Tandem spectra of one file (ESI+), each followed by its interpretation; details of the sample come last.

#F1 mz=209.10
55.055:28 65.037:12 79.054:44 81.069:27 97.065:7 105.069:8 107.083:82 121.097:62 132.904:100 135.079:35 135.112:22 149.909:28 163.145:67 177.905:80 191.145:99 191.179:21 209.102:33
Likely inorganic or metal-containing ion. A better scan would help confirm this. (p = 0.78). RT 808 s.

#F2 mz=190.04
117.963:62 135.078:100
Likely inorganic or metal-containing ion. A better scan would help confirm this. (p = 0.78). RT 809 s.

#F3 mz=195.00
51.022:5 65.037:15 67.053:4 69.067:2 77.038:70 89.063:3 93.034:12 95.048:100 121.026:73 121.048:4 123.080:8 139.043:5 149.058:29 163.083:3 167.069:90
Unassigned. RT 808 s.

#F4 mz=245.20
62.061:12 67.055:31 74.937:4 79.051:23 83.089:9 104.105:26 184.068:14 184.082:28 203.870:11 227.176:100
Likely inorganic or metal-containing ion. A better scan would help confirm this. (p = 0.78). RT 808 s.

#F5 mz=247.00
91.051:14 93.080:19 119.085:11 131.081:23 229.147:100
Likely inorganic or metal-containing ion. A better scan would help confirm this. (p = 0.78). RT 808 s.

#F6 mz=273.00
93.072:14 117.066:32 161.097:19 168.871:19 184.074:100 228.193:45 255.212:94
Likely inorganic or metal-containing ion. A better scan would help confirm this. (p = 0.78). RT 808 s.

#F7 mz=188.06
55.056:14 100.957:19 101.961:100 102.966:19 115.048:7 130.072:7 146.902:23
Likely inorganic or metal-containing ion. (p = 0.80). RT 808 s.

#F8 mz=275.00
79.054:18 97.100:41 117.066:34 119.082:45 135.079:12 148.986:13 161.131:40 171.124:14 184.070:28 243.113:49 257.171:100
Unassigned. RT 808 s.

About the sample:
Species: Mus musculus
Acquired on: ABI Sciex 5600 TripleTOF
Study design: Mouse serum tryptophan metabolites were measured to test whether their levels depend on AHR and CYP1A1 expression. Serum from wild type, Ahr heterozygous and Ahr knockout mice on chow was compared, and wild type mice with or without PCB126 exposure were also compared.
Material: serum
Treatment: none (chow diet)
Genotype: Ahr heterozygous (Ahr+/-)
Run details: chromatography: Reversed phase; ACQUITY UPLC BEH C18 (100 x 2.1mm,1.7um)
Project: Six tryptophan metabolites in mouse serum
